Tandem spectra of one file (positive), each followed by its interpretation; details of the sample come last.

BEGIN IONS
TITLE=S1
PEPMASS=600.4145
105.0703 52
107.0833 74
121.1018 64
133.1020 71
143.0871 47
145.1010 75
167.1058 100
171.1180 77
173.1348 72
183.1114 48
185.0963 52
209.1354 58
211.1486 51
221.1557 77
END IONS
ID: Fragments with one fitting formula: 105.0703 C8H9+. It comes off at 2.5 min. Energy setting: 20.

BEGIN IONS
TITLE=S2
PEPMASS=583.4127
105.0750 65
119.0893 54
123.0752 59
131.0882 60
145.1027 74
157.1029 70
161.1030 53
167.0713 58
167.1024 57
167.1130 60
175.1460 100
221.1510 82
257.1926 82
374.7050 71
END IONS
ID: Ion formula C40H55O3+; adduct and structure open. Another ion of the same compound would help confirm this. Much of the strong signal is not assigned to this ion. It comes off at 2.5 min. Energy setting: 20.

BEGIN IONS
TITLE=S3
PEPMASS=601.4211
107.0876 82
119.0857 68 C9H11+
131.0870 50 C10H11+
133.1028 65 C10H13+
145.0975 100
157.1002 86 C12H13+
167.1071 77 C10H15O2+
171.1167 78 C13H15+
173.1331 51 C13H17+
183.1180 56 C14H15+
209.1378 50
221.1541 75 C14H21O2+
223.1451 67
233.1537 85 C15H21O2+
END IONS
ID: Ion formula C40H57O4+; adduct and structure open. Class: Prenol lipids. It comes off at 2.5 min. Energy setting: 20.

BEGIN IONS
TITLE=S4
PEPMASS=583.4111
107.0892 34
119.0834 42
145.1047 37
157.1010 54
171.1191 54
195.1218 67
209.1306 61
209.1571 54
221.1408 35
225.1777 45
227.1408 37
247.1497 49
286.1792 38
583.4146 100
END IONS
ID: Tentative composition C40H55O3+. Much of the strong signal is not assigned to this ion. It comes off at 2.5 min. Energy setting: 20.

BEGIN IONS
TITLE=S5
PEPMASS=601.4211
107.0861 74 C8H11+
119.0857 90 C9H11+
121.1010 64
133.1020 59 C10H13+
145.1013 81 C11H13+
157.1046 68
167.1093 66
171.1192 71
173.1322 62 C13H17+
183.1161 60 C14H15+
211.1464 52 C16H19+
221.1542 100 C14H21O2+
233.1499 49
255.1721 45 C18H23O+
END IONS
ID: Tentative composition C40H57O4+. Class: Prenol lipids. It comes off at 2.5 min. Energy setting: 20.

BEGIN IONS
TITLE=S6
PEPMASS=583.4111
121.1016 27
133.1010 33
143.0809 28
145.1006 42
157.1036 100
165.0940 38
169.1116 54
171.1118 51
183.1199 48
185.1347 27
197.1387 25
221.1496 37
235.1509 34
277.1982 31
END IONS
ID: Tentative composition C40H55O3+. Another ion of the same compound would help confirm this. Much of the strong signal is not assigned to this ion. It comes off at 2.5 min. Energy setting: 20.

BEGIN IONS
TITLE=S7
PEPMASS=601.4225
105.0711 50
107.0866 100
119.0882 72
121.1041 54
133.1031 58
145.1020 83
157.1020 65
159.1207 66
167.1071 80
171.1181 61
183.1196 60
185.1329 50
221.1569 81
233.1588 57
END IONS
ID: Ion formula C40H57O4+; adduct and structure open. Much of the strong signal is not assigned to this ion. It comes off at 2.5 min. Energy setting: 20.

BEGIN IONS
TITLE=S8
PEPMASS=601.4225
105.0729 57
107.0865 81 C8H11+
119.0863 79 C9H11+
121.1037 76
145.1007 95 C11H13+
155.0851 59 C12H11+
157.1007 59 C12H13+
159.1192 100
167.1053 86 C10H15O2+
169.1009 57 C13H13+
171.1173 56 C13H15+
197.1360 60
221.1421 76
233.1552 70 C15H21O2+
END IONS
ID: Ion formula C40H57O4+; adduct and structure open. Class: Prenol lipids. It comes off at 2.5 min. Energy setting: 20.

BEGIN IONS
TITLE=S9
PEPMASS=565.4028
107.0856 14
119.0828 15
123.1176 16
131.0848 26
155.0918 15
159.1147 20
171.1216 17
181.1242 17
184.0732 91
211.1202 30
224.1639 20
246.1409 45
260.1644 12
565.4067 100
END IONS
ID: Fragments with one fitting formula: 123.1176 C9H15+. It comes off at 2.5 min. Energy setting: 20.

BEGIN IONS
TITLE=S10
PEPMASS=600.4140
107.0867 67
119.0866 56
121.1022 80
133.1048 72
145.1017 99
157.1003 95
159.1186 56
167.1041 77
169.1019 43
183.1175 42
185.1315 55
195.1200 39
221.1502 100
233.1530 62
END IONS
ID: Fragments with one fitting formula: 145.1017 C11H13+, 107.0867 C8H11+. It comes off at 2.6 min. Energy setting: 20.

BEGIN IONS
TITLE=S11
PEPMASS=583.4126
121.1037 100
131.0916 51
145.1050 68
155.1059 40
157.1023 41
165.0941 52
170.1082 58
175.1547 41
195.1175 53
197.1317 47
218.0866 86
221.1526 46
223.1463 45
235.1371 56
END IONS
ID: Ion formula C40H55O3+; adduct and structure open. Another ion of the same compound would help confirm this. Much of the strong signal is not assigned to this ion. It comes off at 2.6 min. Energy setting: 20.

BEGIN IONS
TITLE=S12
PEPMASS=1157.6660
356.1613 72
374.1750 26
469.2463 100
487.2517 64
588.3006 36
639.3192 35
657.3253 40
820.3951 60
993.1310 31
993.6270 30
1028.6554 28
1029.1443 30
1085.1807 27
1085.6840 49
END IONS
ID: Reads as multiply charged ion. Another ion of the same compound would help confirm this. The spectrum may be mixed. It comes off at 2.6 min. Energy setting: 20.

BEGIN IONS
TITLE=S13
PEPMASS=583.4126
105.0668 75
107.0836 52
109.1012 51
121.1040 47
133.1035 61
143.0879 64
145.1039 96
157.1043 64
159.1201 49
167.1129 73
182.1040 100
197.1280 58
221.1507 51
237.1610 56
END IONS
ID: Ion formula C40H55O3+; adduct and structure open. Another ion of the same compound would help confirm this. Much of the strong signal is not assigned to this ion. It comes off at 2.6 min. Energy setting: 20.

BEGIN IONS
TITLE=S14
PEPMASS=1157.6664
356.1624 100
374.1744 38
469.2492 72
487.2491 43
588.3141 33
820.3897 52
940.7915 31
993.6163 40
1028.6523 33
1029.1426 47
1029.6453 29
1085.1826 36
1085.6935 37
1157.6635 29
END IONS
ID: Reads as multiply charged ion. Another ion of the same compound would help confirm this. The spectrum may be mixed. It comes off at 2.6 min. Energy setting: 20.

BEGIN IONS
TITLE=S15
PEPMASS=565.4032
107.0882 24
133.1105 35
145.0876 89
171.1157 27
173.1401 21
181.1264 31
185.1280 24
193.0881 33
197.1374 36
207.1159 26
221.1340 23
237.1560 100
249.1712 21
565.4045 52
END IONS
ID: Tentative composition C40H53O2+. Another ion of the same compound would help confirm this. Much of the strong signal is not assigned to this ion. It comes off at 2.6 min. Energy setting: 20.

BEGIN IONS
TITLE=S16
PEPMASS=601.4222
107.0859 69 C8H11+
119.0875 100
121.1021 96
133.1031 66
145.0975 59
145.1065 68
157.1027 98 C12H13+
159.1178 73 C12H15+
167.1056 100 C10H15O2+
169.1024 58 C13H13+
171.1164 75 C13H15+
183.1157 62 C14H15+
195.1187 54 C15H15+
197.1326 65 C15H17+
END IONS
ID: Ion formula C40H57O4+; adduct and structure open. Class: Prenol lipids. It comes off at 2.6 min. Energy setting: 20.

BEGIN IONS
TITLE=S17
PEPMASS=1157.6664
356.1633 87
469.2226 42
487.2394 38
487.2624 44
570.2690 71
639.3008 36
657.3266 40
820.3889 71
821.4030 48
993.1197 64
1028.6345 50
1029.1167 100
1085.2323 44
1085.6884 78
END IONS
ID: Reads as multiply charged ion. Another ion of the same compound would help confirm this. The spectrum may be mixed. It comes off at 2.6 min. Energy setting: 20.

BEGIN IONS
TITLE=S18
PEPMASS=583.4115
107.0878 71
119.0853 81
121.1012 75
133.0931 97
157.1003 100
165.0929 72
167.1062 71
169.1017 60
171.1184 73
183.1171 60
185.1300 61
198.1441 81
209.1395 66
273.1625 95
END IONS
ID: Ion formula C40H55O3+; adduct and structure open. Another ion of the same compound would help confirm this. It comes off at 2.6 min. Energy setting: 20.

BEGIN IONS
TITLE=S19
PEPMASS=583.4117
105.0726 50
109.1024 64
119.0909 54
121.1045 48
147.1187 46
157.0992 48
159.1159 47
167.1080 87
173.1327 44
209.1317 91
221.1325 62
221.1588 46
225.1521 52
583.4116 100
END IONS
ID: Tentative composition C40H55O3+. It comes off at 2.6 min. Energy setting: 20.

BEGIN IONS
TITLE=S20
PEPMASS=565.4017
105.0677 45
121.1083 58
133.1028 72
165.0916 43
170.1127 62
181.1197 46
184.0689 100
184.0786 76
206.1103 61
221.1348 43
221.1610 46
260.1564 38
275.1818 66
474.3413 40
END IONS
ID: Tentative composition C40H53O2+. Another ion of the same compound would help confirm this. Much of the strong signal is not assigned to this ion. It comes off at 2.6 min. Energy setting: 20.

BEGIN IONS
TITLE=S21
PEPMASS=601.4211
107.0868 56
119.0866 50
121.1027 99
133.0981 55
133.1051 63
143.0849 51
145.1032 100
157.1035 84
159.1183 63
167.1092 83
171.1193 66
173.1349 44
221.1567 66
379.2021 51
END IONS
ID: Ion formula C40H57O4+; adduct and structure open. A better scan would help confirm this. Much of the strong signal is not assigned to this ion. It comes off at 2.6 min. Energy setting: 20.

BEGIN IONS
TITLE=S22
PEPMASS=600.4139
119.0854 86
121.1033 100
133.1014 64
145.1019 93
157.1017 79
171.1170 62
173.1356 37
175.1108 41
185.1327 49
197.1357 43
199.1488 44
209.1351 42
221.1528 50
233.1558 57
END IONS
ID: Fragments with one fitting formula: 157.1017 C12H13+. It comes off at 2.6 min. Energy setting: 20.

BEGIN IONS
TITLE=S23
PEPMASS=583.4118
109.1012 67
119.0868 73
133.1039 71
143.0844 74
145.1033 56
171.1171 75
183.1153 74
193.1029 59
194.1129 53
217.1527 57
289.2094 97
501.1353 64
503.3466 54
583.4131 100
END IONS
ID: Tentative composition C40H55O3+. Much of the strong signal is not assigned to this ion. It comes off at 2.6 min. Energy setting: 20.

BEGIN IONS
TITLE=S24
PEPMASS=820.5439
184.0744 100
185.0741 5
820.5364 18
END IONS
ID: Probably PC 38:7;O, C46H78NO9P, as [M+H]+. It comes off at 2.6 min. Energy setting: 20.

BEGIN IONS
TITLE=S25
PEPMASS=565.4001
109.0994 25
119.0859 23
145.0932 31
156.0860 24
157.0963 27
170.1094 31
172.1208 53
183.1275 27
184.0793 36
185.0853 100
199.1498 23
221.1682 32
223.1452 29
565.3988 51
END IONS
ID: Tentative composition C40H53O2+. Another ion of the same compound would help confirm this. Much of the strong signal is not assigned to this ion. It comes off at 2.6 min. Energy setting: 20.

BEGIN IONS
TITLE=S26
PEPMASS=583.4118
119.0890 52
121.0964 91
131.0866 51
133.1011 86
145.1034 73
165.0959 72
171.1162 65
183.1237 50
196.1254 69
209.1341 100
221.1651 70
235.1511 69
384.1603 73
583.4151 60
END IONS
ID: [M+H-H2O]+ of C40H56O4; a weak lead is violaxanthin, CC(C=CC=C(C)C=CC12OC1(C)CC(O)CC2(C)C)=CC=CC=C(C)C=CC=C(C)C=CC12OC1(C)CC(O)CC2(C)C or something close to it. Much of the strong signal is not assigned to this ion. It comes off at 2.6 min. Energy setting: 20.

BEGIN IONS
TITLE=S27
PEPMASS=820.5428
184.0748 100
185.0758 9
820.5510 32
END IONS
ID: C46H79NO9P+; most likely C46H78NO9P as [M+H]+. No structure assigned. It comes off at 2.6 min. Energy setting: 20.

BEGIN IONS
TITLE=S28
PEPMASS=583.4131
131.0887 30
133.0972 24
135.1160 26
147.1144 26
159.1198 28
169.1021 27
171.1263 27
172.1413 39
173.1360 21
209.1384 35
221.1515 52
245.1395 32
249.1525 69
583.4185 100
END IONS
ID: Tentative composition C40H55O3+. Much of the strong signal is not assigned to this ion. It comes off at 2.6 min. Energy setting: 20.

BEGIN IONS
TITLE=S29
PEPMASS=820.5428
184.0735 100 C5H15NO4P+
820.5472 26 C46H79NO9P+ precursor
END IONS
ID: C46H79NO9P+; most likely C46H78NO9P as [M+H]+. No structure assigned. Class: Glycerophospholipids. It comes off at 2.7 min. Energy setting: 20.

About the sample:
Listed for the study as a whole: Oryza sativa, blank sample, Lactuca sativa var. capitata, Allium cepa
Mass spectrometer: Waters Xevo G2 Q-Tof
This injection: tissue: leaf, stem; cultivar: Hakujugemu; organism: Momordica charantia var. pavel
Study: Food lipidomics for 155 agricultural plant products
